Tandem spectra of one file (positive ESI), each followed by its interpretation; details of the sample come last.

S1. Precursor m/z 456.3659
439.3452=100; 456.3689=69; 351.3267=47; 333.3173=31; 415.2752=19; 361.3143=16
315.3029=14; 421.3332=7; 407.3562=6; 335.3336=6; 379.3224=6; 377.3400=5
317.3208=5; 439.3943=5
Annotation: Ion formula probably C26H50NO5+. This scan alone may not settle the call. RT = 4.0 min

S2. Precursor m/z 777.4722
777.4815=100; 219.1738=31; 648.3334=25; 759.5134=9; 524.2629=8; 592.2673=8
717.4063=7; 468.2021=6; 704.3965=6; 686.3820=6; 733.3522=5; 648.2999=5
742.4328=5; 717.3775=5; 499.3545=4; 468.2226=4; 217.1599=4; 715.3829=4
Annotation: Mass differences fit H2O + NH3 to 742.4328. RT = 3.9 min

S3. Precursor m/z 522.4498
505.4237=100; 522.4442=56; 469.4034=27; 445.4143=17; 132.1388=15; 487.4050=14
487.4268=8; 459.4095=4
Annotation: Mass differences fit NH3 to 505.4237. Ranked ion formulas (unconfirmed): C32H60NO4+ (57% of fragment height). If C32H60NO4+: fragment formulas: 505.4237 C32H57O4+, 469.4034 C32H53O2+. RT = 3.4 min

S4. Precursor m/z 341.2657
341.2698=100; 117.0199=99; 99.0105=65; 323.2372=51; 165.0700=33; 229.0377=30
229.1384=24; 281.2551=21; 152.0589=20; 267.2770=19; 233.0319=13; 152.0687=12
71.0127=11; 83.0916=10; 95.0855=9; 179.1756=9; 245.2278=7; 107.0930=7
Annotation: Small ions: 95.0855 C7H11+, 71.0127 C3H3O2+. RT = 3.4 min

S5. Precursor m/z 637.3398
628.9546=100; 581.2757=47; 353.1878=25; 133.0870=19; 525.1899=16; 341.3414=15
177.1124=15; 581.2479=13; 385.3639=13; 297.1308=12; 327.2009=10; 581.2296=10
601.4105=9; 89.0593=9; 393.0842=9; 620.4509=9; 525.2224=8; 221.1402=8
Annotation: Mass differences fit C4H8 to 581.2757. Small ions: 89.0593 C4H9O2+. RT = 3.4 min

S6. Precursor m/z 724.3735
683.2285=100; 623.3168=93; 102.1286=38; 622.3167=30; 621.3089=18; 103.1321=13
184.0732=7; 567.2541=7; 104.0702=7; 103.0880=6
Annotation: Small ions: 104.0702 C4H10NO2+, 102.1286 C6H16N+. RT = 4.7 min

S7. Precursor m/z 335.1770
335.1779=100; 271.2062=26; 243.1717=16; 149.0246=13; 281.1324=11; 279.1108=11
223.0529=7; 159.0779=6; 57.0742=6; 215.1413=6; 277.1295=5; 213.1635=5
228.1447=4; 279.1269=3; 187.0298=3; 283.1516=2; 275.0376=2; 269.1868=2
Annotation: Unknown. RT = 4.6 min

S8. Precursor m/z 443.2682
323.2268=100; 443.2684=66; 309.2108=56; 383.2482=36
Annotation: Mass differences fit C2H4O2 to 383.2482. Ranked ion formulas (unconfirmed): C21H39N4O4S+ (100% of fragment height). RT = 3.2 min

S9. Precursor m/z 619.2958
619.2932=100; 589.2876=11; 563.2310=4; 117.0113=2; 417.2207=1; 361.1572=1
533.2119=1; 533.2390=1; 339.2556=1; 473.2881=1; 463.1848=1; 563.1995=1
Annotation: Mass differences fit CH2O to 589.2876, C4H8 to 563.2310. RT = 4.3 min

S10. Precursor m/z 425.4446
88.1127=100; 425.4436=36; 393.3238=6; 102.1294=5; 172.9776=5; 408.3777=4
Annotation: Small ions: 88.1127 C5H14N+. Ranked ion formulas (unconfirmed): C27H57N2O+ (52% of fragment height). RT = 4.5 min

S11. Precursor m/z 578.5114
561.4860=100 [C36H65O4+ loss of NH3]; 578.5114=49 [precursor]; 543.4763=21 [C36H63O3+ loss of H2O + NH3]; 525.4694=9 [C36H61O2+ loss of 2 H2O + NH3]; 522.1135=6; 481.0811=5
Annotation: C36H68NO4+; most likely C36H64O4 as [M+NH4]+. No structure assigned. (p = 0.87). RT = 4.5 min.
Candidates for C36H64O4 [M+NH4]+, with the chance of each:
- 0.30 CCCCCCC1C=CC(CCCCCCCC(=O)O)C(C=CCCCCCCCC(=O)O)C1CCCCCC
- 0.13 CCCCCC=CCC1C(CCCCCC)C=CC(CCCCCCCC(=O)O)C1CCCCCCCC(=O)O
- 0.09 CCCCCC1C=CC(CCCCCCCCC(=O)O)C(C=CCCCCCCCCC(=O)O)C1CCCCC
- 0.48 something else

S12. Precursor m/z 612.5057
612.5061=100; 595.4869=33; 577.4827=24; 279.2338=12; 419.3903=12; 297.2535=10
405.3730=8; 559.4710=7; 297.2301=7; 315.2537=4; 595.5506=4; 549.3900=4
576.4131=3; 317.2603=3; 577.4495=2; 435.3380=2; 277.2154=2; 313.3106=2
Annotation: Ion formula probably C32H70NO9+. This scan alone may not settle the call. RT = 3.4 min

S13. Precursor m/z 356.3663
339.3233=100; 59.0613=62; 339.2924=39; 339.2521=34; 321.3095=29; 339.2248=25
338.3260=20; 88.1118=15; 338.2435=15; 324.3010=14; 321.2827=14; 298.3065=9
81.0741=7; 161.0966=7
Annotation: Small ions: 88.1118 C5H14N+, 59.0613 C2H7N2+. RT = 3.7 min

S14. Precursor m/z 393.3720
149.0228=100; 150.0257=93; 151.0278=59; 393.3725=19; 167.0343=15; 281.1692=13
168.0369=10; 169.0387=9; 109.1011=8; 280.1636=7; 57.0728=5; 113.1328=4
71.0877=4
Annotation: Ion formula probably C26H49O2+. Another ion of the same compound would help confirm this. Some main peaks are unassigned, so the spectrum may be mixed. RT = 4.6 min

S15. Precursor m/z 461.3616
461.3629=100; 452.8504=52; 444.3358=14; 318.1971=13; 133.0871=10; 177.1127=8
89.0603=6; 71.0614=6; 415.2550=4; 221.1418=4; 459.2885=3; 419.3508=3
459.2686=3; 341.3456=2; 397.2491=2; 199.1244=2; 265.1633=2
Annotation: Mass differences fit NH3 to 444.3358. Small ions: 89.0603 C4H9O2+. RT = 3.9 min

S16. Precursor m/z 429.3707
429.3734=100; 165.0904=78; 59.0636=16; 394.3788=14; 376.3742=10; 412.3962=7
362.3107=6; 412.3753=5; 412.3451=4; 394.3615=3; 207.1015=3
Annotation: Ranked ion formulas (unconfirmed): C24H49N2O4+ (36% of fragment height); C29H49O2+ (26% of fragment height). RT = 3.6 min

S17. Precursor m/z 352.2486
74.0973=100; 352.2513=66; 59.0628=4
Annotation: Small ions: 74.0973 C4H12N+. Ranked ion formulas (unconfirmed): C20H34NO4+ (54% of fragment height). RT = 3.4 min

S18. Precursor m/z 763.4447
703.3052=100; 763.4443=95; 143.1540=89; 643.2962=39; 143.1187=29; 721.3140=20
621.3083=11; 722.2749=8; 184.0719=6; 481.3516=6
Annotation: Small ions: 143.1540 C8H19N2+, 143.1187 C7H15N2O+. RT = 4.7 min

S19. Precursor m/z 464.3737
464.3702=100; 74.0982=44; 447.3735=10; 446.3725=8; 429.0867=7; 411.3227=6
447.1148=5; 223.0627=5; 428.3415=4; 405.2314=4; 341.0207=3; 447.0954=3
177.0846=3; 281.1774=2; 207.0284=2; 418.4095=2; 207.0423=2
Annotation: Ion formula probably C28H50NO4+. This scan alone may not settle the call. RT = 3.4 min

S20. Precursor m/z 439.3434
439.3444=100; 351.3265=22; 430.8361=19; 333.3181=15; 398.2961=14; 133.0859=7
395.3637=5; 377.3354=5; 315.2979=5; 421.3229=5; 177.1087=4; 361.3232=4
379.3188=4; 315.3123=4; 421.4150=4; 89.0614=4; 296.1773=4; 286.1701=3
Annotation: Not annotated. RT = 4.0 min

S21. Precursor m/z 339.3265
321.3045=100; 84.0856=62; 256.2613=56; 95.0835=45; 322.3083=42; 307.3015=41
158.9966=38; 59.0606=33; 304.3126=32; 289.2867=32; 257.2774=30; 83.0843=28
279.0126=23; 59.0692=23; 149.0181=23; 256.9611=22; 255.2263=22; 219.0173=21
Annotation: Mass differences fit CH4O to 307.3015. Small ions: 59.0606 C2H7N2+. RT = 4.2 min

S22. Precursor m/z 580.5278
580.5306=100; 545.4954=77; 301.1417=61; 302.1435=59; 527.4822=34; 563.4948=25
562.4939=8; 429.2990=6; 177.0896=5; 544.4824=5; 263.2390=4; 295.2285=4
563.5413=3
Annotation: Ion formula probably C36H70NO4+. RT = 4.9 min

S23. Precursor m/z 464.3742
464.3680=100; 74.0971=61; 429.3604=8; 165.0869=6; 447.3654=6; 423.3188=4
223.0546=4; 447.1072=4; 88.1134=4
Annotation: Small ions: 74.0971 C4H12N+. Ranked ion formulas (unconfirmed): C28H50NO4+ (36% of fragment height). RT = 3.8 min

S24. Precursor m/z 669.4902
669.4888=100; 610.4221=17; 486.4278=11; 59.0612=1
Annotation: Small ions: 59.0612 C2H7N2+. Ranked ion formulas (unconfirmed): C35H71N2NaO6P+ (87% of fragment height). RT = 4.4 min

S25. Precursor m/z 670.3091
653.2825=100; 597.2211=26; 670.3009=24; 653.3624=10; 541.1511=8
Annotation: Mass differences fit NH3 to 653.2825. Ranked ion formulas (unconfirmed): C35H45FN3O9+ (74% of fragment height). RT = 3.7 min

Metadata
Run type: pooled QC
Method: reversed-phase LC-MS positive mode QTOF
Dataset: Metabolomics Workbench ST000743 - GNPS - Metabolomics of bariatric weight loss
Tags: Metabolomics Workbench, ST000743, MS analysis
